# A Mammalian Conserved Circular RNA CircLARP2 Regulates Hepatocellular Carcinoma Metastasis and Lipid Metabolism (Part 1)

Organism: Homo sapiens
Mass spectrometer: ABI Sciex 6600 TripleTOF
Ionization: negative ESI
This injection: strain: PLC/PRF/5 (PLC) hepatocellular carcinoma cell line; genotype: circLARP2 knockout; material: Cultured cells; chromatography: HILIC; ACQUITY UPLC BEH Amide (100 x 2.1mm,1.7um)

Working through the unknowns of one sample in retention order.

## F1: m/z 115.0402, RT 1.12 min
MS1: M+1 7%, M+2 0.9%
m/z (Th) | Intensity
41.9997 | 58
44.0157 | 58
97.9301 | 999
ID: Likely formula C5H8O3 ([M-H]-, ion C5H7O3-). Much of the strong signal is not assigned to this ion.

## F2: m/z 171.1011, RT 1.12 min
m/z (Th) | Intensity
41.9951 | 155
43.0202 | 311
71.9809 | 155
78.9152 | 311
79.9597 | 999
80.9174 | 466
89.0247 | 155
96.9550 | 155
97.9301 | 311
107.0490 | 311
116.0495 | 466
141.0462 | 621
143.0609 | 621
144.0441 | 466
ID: Composition C9H15O3-; not identified further. A better scan would help confirm this. Much of the strong signal is not assigned to this ion. The spectrum may be mixed.

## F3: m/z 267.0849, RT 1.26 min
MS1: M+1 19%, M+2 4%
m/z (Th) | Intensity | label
78.9190 | 49 | 
96.9619 | 96 | 
115.0391 | 999 | C5H7O3-
129.0538 | 699 | C6H9O3-
137.0252 | 63 | C7H5O3-
151.0380 | 60 | C8H7O3-
ID: Ion formula probably C13H15O6-. Another ion of the same compound would help confirm this. Confidence 0.54.

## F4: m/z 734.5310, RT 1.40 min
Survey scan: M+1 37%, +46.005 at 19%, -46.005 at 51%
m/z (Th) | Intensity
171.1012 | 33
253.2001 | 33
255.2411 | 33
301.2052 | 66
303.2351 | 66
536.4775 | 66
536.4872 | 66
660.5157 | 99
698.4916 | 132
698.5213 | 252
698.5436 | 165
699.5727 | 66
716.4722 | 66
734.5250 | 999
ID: Ion formula probably C40H77ClNO8-. Another ion of the same compound would help confirm this.

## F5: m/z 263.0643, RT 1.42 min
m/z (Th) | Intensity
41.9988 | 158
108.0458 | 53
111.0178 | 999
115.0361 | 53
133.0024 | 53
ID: Formula candidates: C10H10F3N2O3- (83% of fragment height).

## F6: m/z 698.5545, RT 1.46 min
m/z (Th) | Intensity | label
59.0158 | 46 | 
89.0220 | 197 | 
101.0258 | 98 | 
113.0239 | 46 | C5H5O3-
119.0383 | 158 | 
149.0448 | 34 | C5H9O5-
161.0468 | 57 | 
179.0580 | 209 | 
253.2244 | 124 | 
279.2318 | 85 | C18H31O2-
353.0523 | 34 | 
536.5029 | 520 | C34H66NO3-
537.4928 | 34 | 
698.5502 | 999 | C40H76NO8- (precursor)
ID: Likely formula C40H77NO8 ([M-H]-, ion C40H76NO8-). Confidence 0.93.

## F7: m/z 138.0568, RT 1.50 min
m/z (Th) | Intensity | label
41.0049 | 77 | 
41.9979 | 98 | CNO- (loss of C6H8O)
45.9943 | 563 | 
58.0323 | 98 | 
61.9873 | 77 | 
77.9682 | 211 | 
79.9572 | 267 | 
92.0260 | 197 | 
92.0476 | 77 | 
95.9752 | 127 | 
96.9578 | 98 | 
108.0224 | 999 | 
108.0458 | 253 | C6H6NO- (loss of CH2O)
111.9361 | 204 | 
ID: Likely formula C7H9NO2 ([M-H]-, ion C7H8NO2-). Confidence 0.76.

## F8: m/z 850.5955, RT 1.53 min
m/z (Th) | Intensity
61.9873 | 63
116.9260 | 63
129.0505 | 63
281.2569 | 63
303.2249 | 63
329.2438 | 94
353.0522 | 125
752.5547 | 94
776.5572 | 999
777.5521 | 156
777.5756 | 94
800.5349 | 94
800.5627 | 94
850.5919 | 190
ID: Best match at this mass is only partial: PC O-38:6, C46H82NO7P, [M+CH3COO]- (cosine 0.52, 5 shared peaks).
